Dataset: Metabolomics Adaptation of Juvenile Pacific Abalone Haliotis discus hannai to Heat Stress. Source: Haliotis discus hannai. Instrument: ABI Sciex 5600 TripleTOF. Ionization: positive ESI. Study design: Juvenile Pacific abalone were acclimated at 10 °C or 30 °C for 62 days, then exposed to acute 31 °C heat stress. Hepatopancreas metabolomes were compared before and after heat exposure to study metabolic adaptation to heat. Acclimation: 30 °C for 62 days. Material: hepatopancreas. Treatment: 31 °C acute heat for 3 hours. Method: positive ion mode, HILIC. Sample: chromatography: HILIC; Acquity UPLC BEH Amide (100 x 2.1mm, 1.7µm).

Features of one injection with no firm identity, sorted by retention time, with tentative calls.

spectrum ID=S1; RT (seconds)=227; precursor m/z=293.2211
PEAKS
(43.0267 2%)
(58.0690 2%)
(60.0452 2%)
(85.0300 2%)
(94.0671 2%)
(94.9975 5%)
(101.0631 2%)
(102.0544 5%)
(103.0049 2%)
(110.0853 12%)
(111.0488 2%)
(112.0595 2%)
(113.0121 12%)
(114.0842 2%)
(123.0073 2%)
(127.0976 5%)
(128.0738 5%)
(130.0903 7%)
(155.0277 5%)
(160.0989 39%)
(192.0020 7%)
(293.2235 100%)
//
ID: By mass alone: 102.0544 C4H8NO2+, 85.0300 C4H5O2+, 60.0452 C2H6NO+. No confident formula. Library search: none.

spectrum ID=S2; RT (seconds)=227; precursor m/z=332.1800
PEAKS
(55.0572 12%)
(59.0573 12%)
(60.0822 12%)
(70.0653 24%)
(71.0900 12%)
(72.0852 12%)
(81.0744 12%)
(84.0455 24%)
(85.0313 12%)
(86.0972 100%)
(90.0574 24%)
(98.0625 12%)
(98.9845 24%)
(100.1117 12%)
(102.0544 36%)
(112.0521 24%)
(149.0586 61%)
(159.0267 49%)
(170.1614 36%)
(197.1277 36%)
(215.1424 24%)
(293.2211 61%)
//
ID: Ion formula probably C14H26N3O6+. This spectrum alone may not be enough to confirm it.

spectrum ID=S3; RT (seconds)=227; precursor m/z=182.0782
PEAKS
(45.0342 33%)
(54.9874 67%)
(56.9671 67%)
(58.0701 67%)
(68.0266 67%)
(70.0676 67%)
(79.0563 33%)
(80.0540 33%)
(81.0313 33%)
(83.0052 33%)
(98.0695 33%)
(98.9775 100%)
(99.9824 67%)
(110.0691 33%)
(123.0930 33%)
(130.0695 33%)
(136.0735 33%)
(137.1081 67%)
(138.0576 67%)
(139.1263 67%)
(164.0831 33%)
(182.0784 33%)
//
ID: The ion is C7H13NNaO3+. Another ion of the same compound would help confirm this. Much of the strong signal is not assigned to this ion.

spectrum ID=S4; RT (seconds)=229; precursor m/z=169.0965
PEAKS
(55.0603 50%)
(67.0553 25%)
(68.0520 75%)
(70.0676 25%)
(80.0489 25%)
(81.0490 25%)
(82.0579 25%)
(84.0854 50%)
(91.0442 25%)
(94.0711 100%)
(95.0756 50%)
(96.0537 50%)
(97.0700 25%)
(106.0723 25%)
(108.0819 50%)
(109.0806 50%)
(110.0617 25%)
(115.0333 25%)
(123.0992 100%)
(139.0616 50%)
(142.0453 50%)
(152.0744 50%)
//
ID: Ion formula probably C8H13N2O2+. Much of the strong signal is not assigned to this ion.

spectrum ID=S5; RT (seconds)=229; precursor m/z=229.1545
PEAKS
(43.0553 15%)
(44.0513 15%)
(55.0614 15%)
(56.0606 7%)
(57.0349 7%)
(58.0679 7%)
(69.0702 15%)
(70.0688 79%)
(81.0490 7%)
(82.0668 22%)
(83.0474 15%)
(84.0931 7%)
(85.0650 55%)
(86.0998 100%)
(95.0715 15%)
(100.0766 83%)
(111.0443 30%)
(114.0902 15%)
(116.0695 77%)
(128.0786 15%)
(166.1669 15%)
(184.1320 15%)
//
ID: Ion formula probably C11H21N2O3+.

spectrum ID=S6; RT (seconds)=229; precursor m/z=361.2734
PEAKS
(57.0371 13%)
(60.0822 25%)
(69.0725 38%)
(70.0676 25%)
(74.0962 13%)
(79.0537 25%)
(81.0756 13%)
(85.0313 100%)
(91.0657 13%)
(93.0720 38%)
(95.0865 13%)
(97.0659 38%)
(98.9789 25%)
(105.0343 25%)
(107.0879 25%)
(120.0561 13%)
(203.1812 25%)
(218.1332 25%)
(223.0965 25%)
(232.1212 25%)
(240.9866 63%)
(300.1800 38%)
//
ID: The ion is C23H37O3+. A better scan would help confirm this. Much of the strong signal is not assigned to this ion.

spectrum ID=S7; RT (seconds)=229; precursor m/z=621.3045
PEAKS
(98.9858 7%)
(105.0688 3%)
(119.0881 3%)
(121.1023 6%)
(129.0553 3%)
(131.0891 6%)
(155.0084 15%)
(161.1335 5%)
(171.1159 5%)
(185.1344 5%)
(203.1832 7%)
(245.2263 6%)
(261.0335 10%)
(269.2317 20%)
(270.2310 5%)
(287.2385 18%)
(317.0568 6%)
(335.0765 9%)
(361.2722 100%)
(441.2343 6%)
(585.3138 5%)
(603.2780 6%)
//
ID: The ion is C29H50O12P+.

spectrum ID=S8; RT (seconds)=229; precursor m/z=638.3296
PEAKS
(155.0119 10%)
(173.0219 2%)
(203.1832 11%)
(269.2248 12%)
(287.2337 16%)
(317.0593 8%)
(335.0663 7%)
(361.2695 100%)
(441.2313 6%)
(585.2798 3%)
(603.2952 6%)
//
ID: Probably LPI 20:4, C29H49O12P, as [M+NH4]+.
Annotated peaks: m/z 603.2952 C29H48O11P+; m/z 155.0119 C3H8O5P+

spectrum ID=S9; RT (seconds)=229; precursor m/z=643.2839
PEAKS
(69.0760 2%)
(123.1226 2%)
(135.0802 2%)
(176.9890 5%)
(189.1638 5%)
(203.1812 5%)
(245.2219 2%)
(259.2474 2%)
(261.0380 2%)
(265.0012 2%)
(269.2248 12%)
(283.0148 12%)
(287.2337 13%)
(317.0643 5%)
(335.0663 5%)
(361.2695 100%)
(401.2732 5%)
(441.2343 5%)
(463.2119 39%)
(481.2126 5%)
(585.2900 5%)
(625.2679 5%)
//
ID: A weak lead: LPI 20:4, C29H49O12P, [M+Na]+. Another ion of the same compound would help confirm this.
Annotated peaks: m/z 203.1812 C15H23+

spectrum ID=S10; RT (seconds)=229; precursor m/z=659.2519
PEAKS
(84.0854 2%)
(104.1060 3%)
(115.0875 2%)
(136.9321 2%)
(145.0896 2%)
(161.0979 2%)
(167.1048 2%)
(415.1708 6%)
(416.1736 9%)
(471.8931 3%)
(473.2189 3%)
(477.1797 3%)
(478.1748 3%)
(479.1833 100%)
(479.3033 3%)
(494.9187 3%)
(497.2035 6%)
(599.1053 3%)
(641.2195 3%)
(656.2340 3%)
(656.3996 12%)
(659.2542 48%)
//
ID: A weak lead: LPI 20:4, C29H49O12P, [M+K]+. Another ion of the same compound would help confirm this.
Annotated peaks: m/z 415.1708 C18H33KO6P+

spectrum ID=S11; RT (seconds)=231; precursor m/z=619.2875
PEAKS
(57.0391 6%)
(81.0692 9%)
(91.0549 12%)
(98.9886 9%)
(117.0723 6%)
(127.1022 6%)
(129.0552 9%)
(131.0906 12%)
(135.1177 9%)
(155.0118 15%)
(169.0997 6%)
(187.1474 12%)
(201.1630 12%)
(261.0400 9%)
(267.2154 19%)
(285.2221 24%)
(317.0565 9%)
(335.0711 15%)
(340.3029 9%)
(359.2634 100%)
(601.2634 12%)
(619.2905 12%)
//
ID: Probably LPI 20:5, C29H47O12P, as [M+H]+. A better scan would help confirm this.
Annotated peaks: m/z 619.2905 precursor; m/z 359.2634 C23H35O3+; m/z 285.2221 C20H29O+; m/z 267.2154 C20H27+; m/z 169.0997 C6H18O3P+; m/z 155.0118 C3H8O5P+; m/z 135.1177 C10H15+; m/z 129.0552 C6H9O3+; m/z 117.0723 C9H9+; m/z 91.0549 C7H7+; m/z 81.0692 C6H9+

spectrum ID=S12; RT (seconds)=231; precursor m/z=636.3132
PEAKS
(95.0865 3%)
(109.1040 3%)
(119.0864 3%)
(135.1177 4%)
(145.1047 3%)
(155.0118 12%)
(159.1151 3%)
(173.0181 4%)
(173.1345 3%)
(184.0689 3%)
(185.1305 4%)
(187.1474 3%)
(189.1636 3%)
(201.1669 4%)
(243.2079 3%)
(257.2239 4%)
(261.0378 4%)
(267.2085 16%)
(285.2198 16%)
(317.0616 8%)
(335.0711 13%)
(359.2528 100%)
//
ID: Probably LPI 20:5, C29H47O12P, as [M+NH4]+.
Annotated peaks: m/z 267.2085 C13H32O3P+; m/z 201.1669 C15H21+; m/z 155.0118 C3H8O5P+; m/z 135.1177 C10H15+

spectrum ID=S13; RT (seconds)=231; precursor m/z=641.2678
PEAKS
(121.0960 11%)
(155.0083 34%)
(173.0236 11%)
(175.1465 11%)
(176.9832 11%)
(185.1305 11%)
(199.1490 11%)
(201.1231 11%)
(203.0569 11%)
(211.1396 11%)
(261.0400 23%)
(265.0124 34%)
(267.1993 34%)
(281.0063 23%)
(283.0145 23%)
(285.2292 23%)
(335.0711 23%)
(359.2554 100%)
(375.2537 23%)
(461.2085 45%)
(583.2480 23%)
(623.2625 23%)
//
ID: Neutral losses: H2O to 623.2625, C6H12O6 to 461.2085. No confident formula. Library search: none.

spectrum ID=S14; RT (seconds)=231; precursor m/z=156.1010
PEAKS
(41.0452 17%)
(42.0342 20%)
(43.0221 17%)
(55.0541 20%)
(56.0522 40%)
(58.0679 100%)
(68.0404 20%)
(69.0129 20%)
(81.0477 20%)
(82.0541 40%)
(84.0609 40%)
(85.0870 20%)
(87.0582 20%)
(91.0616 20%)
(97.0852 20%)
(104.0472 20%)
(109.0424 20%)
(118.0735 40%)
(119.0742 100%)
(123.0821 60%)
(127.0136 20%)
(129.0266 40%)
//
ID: Ion formula probably C8H14NO2+. Much of the strong signal is not assigned to this ion.

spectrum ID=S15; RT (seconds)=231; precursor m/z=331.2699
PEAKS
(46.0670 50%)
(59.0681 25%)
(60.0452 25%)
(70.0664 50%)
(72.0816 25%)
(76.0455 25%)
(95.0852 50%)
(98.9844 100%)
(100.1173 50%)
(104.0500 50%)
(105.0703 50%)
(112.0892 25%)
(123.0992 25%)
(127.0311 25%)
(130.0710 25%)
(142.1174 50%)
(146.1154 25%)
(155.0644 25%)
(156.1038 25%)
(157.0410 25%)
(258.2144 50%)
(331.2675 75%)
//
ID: By mass alone: 72.0816 C4H10N+, 70.0664 C4H8N+, 60.0452 C2H6NO+, 46.0670 C2H8N+. Often a marker: 70.0664 (proline immonium); isomers are possible. No confident formula. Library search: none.

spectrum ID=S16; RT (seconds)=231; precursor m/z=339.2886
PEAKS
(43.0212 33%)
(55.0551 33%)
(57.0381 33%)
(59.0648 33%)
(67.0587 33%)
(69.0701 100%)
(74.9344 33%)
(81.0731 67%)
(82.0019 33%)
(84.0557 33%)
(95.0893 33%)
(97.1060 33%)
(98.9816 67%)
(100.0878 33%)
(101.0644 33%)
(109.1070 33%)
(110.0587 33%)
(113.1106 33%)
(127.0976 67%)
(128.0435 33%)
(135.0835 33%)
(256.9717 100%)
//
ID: Ion formula probably C21H39O3+. Much of the strong signal is not assigned to this ion.

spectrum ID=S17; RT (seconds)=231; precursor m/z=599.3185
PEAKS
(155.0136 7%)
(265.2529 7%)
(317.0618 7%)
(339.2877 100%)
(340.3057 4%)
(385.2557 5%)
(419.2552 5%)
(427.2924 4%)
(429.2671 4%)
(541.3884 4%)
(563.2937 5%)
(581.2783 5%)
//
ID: Ion formula probably C27H52O12P+.

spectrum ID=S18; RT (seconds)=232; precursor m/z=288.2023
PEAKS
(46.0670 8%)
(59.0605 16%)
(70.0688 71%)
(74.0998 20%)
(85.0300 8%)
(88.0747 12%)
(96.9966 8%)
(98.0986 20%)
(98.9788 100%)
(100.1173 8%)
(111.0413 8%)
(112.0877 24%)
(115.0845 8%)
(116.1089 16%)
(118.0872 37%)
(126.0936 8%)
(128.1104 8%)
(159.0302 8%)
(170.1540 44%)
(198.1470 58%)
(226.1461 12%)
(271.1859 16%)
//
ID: By mass alone: 126.0936 C7H12NO+, 118.0872 C5H12NO2+, 98.0986 C6H12N+, 85.0300 C4H5O2+, 59.0605 C2H7N2+, 46.0670 C2H8N+. No confident formula. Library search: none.

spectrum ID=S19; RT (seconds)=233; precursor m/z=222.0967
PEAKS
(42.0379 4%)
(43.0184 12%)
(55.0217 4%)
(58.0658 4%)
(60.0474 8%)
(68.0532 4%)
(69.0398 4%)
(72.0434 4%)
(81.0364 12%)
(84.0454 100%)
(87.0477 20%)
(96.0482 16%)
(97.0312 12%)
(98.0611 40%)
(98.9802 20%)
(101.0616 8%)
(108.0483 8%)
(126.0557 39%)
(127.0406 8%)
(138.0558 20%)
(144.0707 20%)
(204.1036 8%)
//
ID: Ion formula probably C8H16NO6+. This spectrum alone may not be enough to confirm it.
Annotated peaks: m/z 138.0558 C7H8NO2+; m/z 127.0406 C6H7O3+; m/z 126.0557 C6H8NO2+; m/z 101.0616 C5H9O2+; m/z 98.0611 C5H8NO+; m/z 84.0454 C4H6NO+; m/z 43.0184 C2H3O+
Ranked candidates for C8H15NO6 [M+H]+: N-acetylglucosamine, CC(=O)NC1C(O)OC(CO)C(O)C1O (0.17); N-Acetyl-D-Mannosamine, CC(=O)NC(C=O)C(O)C(O)C(O)CO (0.05); not listed (0.78)

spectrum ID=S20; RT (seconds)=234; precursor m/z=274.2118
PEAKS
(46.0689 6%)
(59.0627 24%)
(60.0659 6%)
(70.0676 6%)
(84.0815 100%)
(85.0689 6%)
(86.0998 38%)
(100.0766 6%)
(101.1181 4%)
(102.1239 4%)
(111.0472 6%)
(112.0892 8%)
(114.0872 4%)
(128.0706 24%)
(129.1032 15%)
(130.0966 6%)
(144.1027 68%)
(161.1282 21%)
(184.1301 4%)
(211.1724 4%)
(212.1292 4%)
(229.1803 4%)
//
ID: Ion C13H28N3O3+, likely [M+H]+ of C13H27N3O3; structure open. Likely class: Carboxylic acids and derivatives.
Annotated peaks: m/z 161.1282 C7H17N2O2+; m/z 144.1027 C7H14NO2+; m/z 129.1032 C6H13N2O+; m/z 128.0706 C6H10NO2+; m/z 100.0766 C5H10NO+; m/z 84.0815 C5H10N+

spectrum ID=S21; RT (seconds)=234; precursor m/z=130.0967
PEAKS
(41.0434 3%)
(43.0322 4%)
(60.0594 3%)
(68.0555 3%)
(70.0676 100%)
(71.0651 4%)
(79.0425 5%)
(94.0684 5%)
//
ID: Ion C5H12N3O+, likely [M+H]+ of C5H11N3O; structure open. Much of the strong signal is not assigned to this ion.

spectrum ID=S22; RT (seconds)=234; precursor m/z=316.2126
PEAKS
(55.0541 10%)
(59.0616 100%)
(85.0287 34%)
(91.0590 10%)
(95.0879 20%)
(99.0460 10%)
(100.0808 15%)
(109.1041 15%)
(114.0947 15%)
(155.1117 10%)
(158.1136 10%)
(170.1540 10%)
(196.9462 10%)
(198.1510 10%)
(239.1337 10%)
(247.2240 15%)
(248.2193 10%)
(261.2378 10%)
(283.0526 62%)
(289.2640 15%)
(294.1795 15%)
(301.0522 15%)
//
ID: Ion formula probably C16H30NO5+. A better scan would help confirm this. Much of the strong signal is not assigned to this ion.
